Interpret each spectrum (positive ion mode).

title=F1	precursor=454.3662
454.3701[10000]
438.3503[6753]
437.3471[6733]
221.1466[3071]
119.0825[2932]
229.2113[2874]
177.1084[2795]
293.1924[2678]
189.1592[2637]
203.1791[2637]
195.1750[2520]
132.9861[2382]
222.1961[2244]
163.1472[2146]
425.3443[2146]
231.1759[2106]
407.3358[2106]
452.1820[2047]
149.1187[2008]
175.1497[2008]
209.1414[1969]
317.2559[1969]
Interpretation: No confident match or formula. Eluted at 354 s.

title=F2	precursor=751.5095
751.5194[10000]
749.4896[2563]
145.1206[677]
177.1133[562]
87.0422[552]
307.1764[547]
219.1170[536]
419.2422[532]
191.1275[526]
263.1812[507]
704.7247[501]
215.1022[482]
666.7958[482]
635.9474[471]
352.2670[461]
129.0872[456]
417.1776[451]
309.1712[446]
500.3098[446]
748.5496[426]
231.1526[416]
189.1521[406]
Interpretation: Ion formula probably C37H76NaO13+. Another ion of the same compound would help confirm this. Eluted at 412 s.

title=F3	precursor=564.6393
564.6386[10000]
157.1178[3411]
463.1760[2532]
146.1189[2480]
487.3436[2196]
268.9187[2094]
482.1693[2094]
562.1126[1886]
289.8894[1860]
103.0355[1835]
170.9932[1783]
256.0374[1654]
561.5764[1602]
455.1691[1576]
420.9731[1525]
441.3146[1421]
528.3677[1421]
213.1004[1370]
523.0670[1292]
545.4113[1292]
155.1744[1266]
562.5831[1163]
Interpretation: Ion formula probably C39H82N+. A better scan would help confirm this. Much of the strong signal is not assigned to this ion. Eluted at 493 s.

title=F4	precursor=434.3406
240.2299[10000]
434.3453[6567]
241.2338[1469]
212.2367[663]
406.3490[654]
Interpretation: Ranked ion formulas (unconfirmed): C30H44NO+ 0.79. If right, neutral C30H43NO, [M+H]+. If C30H44NO+: assigned ions: 406.3490 C29H44N+, 240.2299 C15H30NO+, 212.2367 C14H30N+. Eluted at 359 s.

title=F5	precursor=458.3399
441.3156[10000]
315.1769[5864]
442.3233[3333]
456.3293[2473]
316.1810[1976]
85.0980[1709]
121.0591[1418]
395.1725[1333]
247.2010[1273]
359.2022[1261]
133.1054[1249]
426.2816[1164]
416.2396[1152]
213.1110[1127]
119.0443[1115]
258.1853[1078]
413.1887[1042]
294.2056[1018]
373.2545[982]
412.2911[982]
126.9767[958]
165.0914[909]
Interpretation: Ranked ion formulas (unconfirmed): C24H48N3O3S+ 0.24. Losses from the precursor: NH3 to 441.3156. Eluted at 397 s.

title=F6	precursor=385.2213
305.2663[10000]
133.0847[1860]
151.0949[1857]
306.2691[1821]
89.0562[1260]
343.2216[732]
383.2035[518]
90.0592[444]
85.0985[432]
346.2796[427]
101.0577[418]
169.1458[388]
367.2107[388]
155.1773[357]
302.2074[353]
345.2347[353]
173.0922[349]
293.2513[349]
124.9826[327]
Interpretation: Ion C17H37O7S+, likely [M+H]+ of C17H36O7S; structure open. Another ion of the same compound would help confirm this. Estimated probability 0.77. Eluted at 346 s.
Peak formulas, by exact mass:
- 305.2663: C17H37O4+ loss of SO3
- 151.0949: C6H15O4+
- 133.0847: C6H13O3+
- 101.0577: C5H9O2+

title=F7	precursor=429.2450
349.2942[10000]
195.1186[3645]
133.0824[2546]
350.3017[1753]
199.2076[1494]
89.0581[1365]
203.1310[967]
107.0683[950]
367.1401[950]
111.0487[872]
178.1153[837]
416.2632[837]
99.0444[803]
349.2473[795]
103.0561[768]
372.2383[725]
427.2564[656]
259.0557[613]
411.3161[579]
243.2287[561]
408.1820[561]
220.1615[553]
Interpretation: Low-mass fragments fit 107.0683 C4H11O3+, 89.0581 C4H9O2+. Eluted at 351 s.

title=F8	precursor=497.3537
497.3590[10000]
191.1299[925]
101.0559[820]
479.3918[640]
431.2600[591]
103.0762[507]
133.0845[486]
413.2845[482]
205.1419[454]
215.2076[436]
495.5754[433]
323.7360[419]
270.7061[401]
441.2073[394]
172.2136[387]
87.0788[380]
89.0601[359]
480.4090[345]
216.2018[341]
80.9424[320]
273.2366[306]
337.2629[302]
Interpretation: Ion formula probably C30H50NaO4+. Another ion of the same compound would help confirm this. Eluted at 442 s.

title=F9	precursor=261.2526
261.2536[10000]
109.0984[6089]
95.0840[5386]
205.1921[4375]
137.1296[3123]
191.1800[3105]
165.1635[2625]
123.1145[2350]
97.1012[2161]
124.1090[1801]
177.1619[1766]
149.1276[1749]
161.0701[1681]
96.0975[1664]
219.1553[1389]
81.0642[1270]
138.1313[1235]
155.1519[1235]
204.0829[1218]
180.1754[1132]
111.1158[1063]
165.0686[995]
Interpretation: Losses from the precursor: C4H8 to 205.1921. Low-mass fragments fit 111.1158 C8H15+, 97.1012 C7H13+. Eluted at 462 s.

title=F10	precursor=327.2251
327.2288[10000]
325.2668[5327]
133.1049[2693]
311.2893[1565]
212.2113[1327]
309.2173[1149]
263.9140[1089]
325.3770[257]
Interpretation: Ion formula probably C20H32NaO2+. Another ion of the same compound would help confirm this. Eluted at 445 s.

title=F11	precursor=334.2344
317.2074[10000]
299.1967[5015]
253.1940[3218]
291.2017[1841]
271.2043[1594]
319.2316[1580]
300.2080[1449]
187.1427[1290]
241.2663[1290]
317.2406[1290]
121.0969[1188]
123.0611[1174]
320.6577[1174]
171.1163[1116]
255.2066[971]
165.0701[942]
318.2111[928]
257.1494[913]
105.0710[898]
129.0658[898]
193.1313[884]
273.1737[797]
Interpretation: Ion formula probably C20H32NO3+. A better scan would help confirm this. Estimated probability 0.85. Eluted at 347 s.
Peak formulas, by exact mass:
- 317.2074: C20H29O3+ loss of NH3
- 299.1967: C20H27O2+ loss of H2O + NH3
- 271.2043: C19H27O+ loss of CH5NO2
- 253.1940: C19H25+ loss of CH7NO3
- 171.1163: C13H15+
- 165.0701: C13H9+
- 105.0710: C8H9+

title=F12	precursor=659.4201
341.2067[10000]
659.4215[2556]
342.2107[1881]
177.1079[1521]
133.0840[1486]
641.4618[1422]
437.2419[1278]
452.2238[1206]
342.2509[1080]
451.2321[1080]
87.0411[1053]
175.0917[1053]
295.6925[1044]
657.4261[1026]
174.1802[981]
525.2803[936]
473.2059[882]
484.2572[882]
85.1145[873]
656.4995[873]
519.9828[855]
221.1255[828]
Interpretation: Ion formula probably C40H60NaO6+. A better scan would help confirm this. Estimated probability 0.74. Eluted at 351 s.

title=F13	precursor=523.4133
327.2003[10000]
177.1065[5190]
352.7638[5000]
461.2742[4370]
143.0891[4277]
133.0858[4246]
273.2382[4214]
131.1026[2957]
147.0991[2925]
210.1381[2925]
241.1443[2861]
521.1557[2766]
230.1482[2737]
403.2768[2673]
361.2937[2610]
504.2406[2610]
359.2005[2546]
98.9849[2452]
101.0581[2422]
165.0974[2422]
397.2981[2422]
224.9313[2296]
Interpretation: Ion formula probably C28H59O8+. A better scan would help confirm this. Much of the strong signal is not assigned to this ion. Eluted at 438 s.

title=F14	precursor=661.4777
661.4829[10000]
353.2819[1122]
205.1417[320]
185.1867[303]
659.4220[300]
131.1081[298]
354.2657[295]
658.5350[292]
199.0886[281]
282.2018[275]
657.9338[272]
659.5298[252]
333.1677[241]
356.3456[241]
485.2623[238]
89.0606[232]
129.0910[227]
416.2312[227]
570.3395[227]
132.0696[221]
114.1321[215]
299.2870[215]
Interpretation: Low-mass fragments fit 131.1081 C7H15O2+, 89.0606 C4H9O2+. Eluted at 446 s.

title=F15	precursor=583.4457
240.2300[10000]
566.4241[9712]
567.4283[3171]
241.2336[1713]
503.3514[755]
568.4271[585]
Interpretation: Ranked ion formulas (unconfirmed): C36H59N2O4+ 0.17. Eluted at 359 s.

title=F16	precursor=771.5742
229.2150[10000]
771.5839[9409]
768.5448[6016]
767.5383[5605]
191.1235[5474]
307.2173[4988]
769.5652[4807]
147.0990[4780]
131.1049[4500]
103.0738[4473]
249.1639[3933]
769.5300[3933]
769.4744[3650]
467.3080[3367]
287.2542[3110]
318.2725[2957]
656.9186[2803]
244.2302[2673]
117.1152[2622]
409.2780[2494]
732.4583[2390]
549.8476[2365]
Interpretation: Low-mass fragments fit 117.1152 C4H13N4+. Eluted at 429 s.

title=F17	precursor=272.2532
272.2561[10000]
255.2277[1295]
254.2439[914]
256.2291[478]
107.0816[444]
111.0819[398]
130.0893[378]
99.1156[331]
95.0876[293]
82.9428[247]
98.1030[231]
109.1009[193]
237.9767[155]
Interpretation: Losses from the precursor: NH3 to 255.2277, H2O to 254.2439. Eluted at 365 s.

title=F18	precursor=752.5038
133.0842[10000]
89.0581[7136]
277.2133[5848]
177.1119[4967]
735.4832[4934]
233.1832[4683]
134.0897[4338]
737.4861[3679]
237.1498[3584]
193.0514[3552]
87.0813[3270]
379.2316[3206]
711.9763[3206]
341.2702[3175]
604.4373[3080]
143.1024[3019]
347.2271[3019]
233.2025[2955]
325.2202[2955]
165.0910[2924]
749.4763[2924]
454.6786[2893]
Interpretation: Losses from the precursor: NH3 to 735.4832. Low-mass fragments fit 89.0581 C4H9O2+. Eluted at 368 s.

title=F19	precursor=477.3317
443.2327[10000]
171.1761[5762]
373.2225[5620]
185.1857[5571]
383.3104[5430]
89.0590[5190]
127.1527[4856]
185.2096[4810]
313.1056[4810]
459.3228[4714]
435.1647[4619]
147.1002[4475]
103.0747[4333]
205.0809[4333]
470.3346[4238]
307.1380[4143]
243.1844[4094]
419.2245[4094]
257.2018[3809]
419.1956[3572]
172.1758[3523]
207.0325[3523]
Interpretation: Ion formula probably C30H46NaO3+. Another ion of the same compound would help confirm this. Much of the strong signal is not assigned to this ion. Eluted at 450 s.

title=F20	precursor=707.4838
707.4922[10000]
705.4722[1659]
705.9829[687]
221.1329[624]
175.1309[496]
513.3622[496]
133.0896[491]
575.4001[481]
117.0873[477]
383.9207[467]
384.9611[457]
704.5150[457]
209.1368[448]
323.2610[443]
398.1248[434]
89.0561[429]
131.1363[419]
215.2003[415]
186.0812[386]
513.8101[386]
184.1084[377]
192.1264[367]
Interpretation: Ion formula probably C35H72NaO12+. Another ion of the same compound would help confirm this. Eluted at 414 s.

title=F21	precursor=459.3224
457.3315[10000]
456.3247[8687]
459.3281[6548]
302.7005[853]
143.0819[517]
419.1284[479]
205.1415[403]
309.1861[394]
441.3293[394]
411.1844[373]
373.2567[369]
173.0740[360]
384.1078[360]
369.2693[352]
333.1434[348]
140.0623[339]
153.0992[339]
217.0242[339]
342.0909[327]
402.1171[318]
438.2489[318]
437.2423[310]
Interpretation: Ion formula probably C30H44NaO2+. Another ion of the same compound would help confirm this. Much of the strong signal is not assigned to this ion. Eluted at 357 s.

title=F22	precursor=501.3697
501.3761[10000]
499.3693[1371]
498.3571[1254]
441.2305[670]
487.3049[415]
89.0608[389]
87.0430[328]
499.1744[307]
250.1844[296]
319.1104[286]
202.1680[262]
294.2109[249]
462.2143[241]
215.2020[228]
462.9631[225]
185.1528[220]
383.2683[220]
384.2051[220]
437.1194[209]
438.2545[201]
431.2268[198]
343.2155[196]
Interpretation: Ion formula probably C26H54NaO7+. Another ion of the same compound would help confirm this. Eluted at 441 s.

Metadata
Organism or sample type: Homo sapiens
Mass spectrometer: maXis
Preparation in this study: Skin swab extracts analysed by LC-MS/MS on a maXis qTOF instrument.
Material: skin swab extract
Study: skin swabs
